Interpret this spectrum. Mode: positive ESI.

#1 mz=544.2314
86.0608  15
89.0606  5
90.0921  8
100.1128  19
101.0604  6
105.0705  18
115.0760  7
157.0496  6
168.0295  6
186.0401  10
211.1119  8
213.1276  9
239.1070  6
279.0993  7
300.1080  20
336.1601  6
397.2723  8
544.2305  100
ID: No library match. No confident formula. Fragments with one fitting formula: 115.0760 C6H11O2+, 105.0705 C8H9+, 101.0604 C5H9O2+, 100.1128 C6H14N+, 90.0921 C4H12NO+, 89.0606 C4H9O2+, 86.0608 C4H8NO+. Commonly read as 89.0606 (polyethylene glycol unit), though other structures fit. RT 12.9 min.

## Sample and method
Species: Fusarium fujikuroi
Mass spectrometer: Q Exactive
Study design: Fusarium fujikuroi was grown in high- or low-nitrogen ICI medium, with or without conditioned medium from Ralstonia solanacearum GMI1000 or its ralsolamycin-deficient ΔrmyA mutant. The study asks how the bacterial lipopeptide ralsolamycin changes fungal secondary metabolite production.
Material: culture extract
Treatment: unconditioned medium control
Medium: low-nitrogen ICI medium (6 mM NH4NO3)
Title: Fusarium
Keywords: Co-Culture 10% ICI 100% ICI
